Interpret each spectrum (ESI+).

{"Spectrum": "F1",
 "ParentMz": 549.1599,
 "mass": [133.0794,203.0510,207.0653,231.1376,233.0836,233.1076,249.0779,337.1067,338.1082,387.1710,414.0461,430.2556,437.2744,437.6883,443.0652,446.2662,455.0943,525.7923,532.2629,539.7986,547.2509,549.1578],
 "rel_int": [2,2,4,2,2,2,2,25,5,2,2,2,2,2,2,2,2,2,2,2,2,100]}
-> Likely formula C24H30O13 ([M+Na]+, ion C24H30NaO13+). This ion alone may not settle the call. (p = 0.72). Retention time: 2.9 min.
Annotated peaks: 549.1578 = precursor | 231.1376 = C15H19O2+ | 207.0653 = C11H11O4+ | 203.0510 = C6H12NaO6+

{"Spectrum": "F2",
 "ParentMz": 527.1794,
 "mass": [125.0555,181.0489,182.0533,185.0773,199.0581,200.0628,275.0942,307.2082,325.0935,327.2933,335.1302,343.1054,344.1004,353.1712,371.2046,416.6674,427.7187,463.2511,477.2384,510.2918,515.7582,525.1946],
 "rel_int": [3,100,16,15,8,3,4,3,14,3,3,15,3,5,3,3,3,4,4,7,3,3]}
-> Likely formula C24H30O13 ([M+H]+, ion C24H31O13+). This scan alone may not settle the call. (p = 0.74). Retention time: 2.9 min.
Annotated peaks: 353.1712 = C22H25O4+ (loss of C2H6O9) | 325.0935 = C15H17O8+ | 275.0942 = C8H19O10+ | 199.0581 = C9H11O5+ | 181.0489 = C9H9O4+
Structure candidates for C24H30O13 [M+H]+, most likely first: 0.15 COc1cc(C(=O)OCC2OC(Oc3cc(OC)c(OC)c(OC)c3)C(O)C(O)C2O)cc(OC)c1O | 0.85 other

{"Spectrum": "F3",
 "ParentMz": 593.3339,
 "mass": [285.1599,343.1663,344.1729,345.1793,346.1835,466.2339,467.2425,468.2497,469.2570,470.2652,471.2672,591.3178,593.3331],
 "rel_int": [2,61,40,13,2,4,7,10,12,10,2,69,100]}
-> Likely formula C33H44N4O6 ([M+H]+, ion C33H45N4O6+). (p = 0.86). Retention time: 3.1 min.
Annotated peaks: 593.3331 = precursor | 469.2570 = C28H37O6+ (loss of C5H8N4) | 467.2425 = C28H35O6+ (loss of C5H10N4) | 345.1793 = C19H25N2O4+ | 344.1729 = C22H22N3O+
Structure candidates for C33H44N4O6 [M+H]+, most likely first: 0.12 CCC1=C(C)C(=O)NC1CC1=NC(=Cc2[nH]c(CC3NC(=O)C(CC)C3C)c(C)c2CCC(=O)O)C(CCC(=O)O)=C1C (in silico) | 0.04 CCC=C(C)C(Cc1[nH]c(C=C2N=C(CC3NC(=O)C(C)=C3CC)C(C)=C2CCC(=O)O)c(CCC(=O)O)c1C)NC=O | 0.84 other

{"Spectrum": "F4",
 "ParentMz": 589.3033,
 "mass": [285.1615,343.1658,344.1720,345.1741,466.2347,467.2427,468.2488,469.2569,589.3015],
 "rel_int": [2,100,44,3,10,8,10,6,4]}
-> [M+H]+ of C33H40N4O6; best candidate, uncertain: C=CC1=C(C)C(CC2=NC(=Cc3[nH]c(CC4NC(=O)C(C)=C4CC)c(C)c3CCC(=O)O)C(CCC(=O)O)=C2C)NC1=O. This scan alone may not settle the call. (p = 0.54). Retention time: 3.1 min.
Structure candidates for C33H40N4O6 [M+H]+, most likely first: 0.54 C=CC1=C(C)C(CC2=NC(=Cc3[nH]c(CC4NC(=O)C(C)=C4CC)c(C)c3CCC(=O)O)C(CCC(=O)O)=C2C)NC1=O | 0.46 other

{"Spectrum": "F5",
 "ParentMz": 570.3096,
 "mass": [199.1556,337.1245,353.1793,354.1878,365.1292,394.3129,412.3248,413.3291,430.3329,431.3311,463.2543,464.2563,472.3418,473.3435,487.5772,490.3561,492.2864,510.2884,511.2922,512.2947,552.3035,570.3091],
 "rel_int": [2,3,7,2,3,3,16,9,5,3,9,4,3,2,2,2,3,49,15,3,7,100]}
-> Likely formula C29H47NO8S ([M+H]+, ion C29H48NO8S+). (p = 0.84). Retention time: 3.1 min.
Annotated peaks: 570.3091 = precursor | 510.2884 = C27H44NO6S+ (loss of C2H4O2) | 472.3418 = C29H46NO4+ (loss of H2O4S) | 354.1878 = C18H28NO6+ | 353.1793 = C19H29O4S+ | 337.1245 = C17H21O7+

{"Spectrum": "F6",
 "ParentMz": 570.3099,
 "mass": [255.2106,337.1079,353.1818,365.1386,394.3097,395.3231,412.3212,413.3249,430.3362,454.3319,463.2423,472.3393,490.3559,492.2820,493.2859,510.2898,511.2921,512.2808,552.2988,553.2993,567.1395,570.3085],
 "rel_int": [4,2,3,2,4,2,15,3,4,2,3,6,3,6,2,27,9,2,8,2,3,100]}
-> Likely formula C29H47NO8S ([M+H]+, ion C29H48NO8S+). Likely class: Steroids and steroid derivatives. (p = 0.81). Retention time: 3.1 min.
Annotated peaks: 570.3085 = precursor | 552.2988 = C29H46NO7S+ (loss of H2O) | 510.2898 = C27H44NO6S+ (loss of C2H4O2) | 472.3393 = C29H46NO4+ (loss of H2O4S) | 454.3319 = C26H48NO3S+ (loss of C3O5) | 365.1386 = C19H25O5S+ | 337.1079 = C17H21O5S+

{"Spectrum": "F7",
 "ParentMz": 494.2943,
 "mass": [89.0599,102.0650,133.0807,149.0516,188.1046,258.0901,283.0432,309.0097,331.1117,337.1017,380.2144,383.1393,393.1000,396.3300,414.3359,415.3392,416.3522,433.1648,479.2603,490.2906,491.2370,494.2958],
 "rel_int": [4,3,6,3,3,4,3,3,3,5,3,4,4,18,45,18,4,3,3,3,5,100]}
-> Tentative composition C27H44NO5S+. Retention time: 3.1 min.

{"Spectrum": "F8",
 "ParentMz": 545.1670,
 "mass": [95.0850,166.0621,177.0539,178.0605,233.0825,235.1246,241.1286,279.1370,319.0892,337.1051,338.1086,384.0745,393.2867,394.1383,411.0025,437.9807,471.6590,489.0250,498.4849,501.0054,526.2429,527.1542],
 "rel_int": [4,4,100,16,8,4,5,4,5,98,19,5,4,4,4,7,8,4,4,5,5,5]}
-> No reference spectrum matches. Ranked ion formulas (unconfirmed): C28H25N4O8+, score 0.13. Retention time: 3.2 min.

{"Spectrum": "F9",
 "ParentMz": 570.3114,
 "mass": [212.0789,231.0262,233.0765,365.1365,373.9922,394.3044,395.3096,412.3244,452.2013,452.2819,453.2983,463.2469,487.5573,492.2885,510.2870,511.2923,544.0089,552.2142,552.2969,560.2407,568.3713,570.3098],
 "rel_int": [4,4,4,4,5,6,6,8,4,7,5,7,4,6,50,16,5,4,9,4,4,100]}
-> Likely formula C29H47NO8S ([M+H]+, ion C29H48NO8S+). This scan alone may not settle the call. (p = 0.78). Retention time: 3.2 min.
Annotated peaks: 570.3098 = precursor | 552.2969 = C29H46NO7S+ (loss of H2O) | 510.2870 = C27H44NO6S+ (loss of C2H4O2) | 463.2469 = C26H39O5S+ (loss of C3H9NO3) | 453.2983 = C26H45O4S+ (loss of C3H3NO4) | 395.3096 = C24H43O4+ (loss of C5H5NO4S) | 365.1365 = C19H25O5S+

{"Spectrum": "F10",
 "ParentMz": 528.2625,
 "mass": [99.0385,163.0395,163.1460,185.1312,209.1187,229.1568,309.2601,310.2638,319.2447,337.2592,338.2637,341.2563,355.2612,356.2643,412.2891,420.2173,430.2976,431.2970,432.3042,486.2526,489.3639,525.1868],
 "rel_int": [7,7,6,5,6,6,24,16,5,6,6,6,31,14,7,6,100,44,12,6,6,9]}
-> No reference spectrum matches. Ranked ion formulas (unconfirmed): C26H42NO8S+, score 0.13. Retention time: 3.2 min.

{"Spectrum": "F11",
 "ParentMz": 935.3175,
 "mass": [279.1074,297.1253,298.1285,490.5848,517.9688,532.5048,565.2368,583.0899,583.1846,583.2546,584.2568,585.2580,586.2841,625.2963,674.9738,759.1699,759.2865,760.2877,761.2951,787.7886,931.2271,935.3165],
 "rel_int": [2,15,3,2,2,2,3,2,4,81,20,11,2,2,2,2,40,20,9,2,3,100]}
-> Tentative composition C45H51N4O18+. Retention time: 3.2 min.

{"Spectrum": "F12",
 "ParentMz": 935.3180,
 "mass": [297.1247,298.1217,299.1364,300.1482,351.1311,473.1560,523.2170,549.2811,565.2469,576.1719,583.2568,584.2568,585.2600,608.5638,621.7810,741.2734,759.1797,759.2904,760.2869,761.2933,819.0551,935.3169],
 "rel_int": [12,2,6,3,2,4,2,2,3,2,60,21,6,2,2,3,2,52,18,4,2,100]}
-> Tentative composition C45H51N4O18+. (p = 0.54). Retention time: 3.3 min.
Annotated peaks: 935.3169 = precursor | 300.1482 = C20H18N3+

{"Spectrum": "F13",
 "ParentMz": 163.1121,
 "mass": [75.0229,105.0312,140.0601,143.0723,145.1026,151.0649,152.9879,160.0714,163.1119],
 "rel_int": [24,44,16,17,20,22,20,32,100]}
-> Tentative composition C11H15O+. This scan alone may not settle the call. Retention time: 3.3 min.

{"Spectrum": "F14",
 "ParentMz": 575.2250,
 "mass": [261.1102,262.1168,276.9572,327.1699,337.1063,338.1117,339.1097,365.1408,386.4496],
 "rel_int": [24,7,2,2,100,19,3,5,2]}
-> Tentative composition C31H36NaO9+. (p = 0.60). Retention time: 3.3 min.

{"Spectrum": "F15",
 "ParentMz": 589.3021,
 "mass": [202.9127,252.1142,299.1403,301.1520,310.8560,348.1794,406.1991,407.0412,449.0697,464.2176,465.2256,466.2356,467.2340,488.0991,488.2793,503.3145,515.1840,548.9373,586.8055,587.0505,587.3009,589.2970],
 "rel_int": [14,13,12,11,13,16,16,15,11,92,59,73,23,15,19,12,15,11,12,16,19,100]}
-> Tentative composition C33H41N4O6+. (p = 0.54). Retention time: 3.3 min.
Annotated peaks: 589.2970 = precursor | 488.2793 = C31H38NO4+ (loss of C2H3N3O2) | 467.2340 = C30H31N2O3+ (loss of C3H10N2O3) | 465.2256 = C28H33O6+ (loss of C5H8N4) | 348.1794 = C19H26NO5+ | 252.1142 = C15H14N3O+
Structure candidates for C33H40N4O6 [M+H]+, most likely first: 0.35 C=CC1=C(C)C(CC2=NC(=Cc3[nH]c(CC4NC(=O)C(C)=C4CC)c(C)c3CCC(=O)O)C(CCC(=O)O)=C2C)NC1=O | 0.65 other

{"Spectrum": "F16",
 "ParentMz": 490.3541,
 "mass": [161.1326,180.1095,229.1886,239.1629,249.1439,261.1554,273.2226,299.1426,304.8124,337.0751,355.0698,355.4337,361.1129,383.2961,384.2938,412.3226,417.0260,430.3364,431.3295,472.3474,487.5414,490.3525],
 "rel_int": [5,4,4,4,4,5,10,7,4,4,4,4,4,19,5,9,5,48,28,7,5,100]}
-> Tentative composition C29H48NO5+. Retention time: 3.4 min.

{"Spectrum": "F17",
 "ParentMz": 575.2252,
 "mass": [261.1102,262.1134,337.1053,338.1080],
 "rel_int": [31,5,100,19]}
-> Tentative composition C31H36NaO9+. (p = 0.60). Retention time: 3.4 min.

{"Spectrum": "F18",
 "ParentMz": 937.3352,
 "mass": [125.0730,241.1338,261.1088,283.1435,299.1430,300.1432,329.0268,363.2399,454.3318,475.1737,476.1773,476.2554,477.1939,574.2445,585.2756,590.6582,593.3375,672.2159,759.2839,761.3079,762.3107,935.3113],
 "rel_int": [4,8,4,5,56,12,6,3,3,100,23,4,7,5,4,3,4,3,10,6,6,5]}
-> [M+H]+ of C45H52N4O18; a weak lead is Bilirubin diglucuronide, C=CC1=C(C)C(=Cc2[nH]c(Cc3[nH]c(C=C4NC(=O)C(C)=C4C=C)c(C)c3CCC(=O)OC3OC(C(=O)O)C(O)C(O)C3O)c(CCC(=O)OC3OC(C(=O)O)C(O)C(O)C3O)c2C)NC1=O or something close to it. (p = 0.52). Retention time: 3.4 min.
Annotated peaks: 300.1432 = C14H22NO6+ | 283.1435 = C17H19N2O2+ | 241.1338 = C15H17N2O+
Structure candidates for C45H52N4O18 [M+H]+, most likely first: 0.30 Bilirubin diglucuronide, C=CC1=C(C)C(=Cc2[nH]c(Cc3[nH]c(C=C4NC(=O)C(C)=C4C=C)c(C)c3CCC(=O)OC3OC(C(=O)O)C(O)C(O)C3O)c(CCC(=O)OC3OC(C(=O)O)C(O)C(O)C3O)c2C)NC1=O | 0.04 C=CC1=C(C)C(OC(=O)C2OC(O)C(O)C(O)C2O)=NC1=Cc1[nH]c(Cc2[nH]c(C=C3N=C(OC(=O)C4OC(O)C(O)C(O)C4O)C(C=C)=C3C)c(C)c2CCC(=O)O)c(CCC(=O)O)c1C | 0.66 other

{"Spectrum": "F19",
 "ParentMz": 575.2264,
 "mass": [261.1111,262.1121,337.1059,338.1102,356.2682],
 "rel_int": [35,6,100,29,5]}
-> Tentative composition C31H36NaO9+. (p = 0.60). Retention time: 3.4 min.

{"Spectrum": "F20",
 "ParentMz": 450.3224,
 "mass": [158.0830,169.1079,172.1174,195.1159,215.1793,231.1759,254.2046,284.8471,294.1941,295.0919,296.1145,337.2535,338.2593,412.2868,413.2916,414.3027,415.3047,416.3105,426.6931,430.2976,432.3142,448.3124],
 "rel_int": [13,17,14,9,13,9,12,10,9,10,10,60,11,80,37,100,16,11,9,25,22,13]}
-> Tentative composition C26H44NO5+. Retention time: 3.4 min.

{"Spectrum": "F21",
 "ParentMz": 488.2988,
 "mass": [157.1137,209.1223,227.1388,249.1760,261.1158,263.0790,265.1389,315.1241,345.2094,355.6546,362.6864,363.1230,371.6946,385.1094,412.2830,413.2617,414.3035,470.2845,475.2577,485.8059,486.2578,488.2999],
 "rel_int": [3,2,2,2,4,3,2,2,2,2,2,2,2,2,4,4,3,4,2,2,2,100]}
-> Tentative composition C26H43NNaO6+. Retention time: 3.4 min.

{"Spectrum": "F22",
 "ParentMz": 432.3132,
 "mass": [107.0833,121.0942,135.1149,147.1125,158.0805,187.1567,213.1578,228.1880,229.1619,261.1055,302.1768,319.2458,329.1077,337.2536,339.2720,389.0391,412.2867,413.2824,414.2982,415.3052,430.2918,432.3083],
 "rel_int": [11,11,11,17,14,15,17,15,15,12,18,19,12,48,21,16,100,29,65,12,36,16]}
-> Tentative composition C26H42NO4+. Retention time: 3.4 min.

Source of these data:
Organism: Homo sapiens
Instrument: maXis
Clinical group: healthy
Material: feces
Study: DrugMetabolism
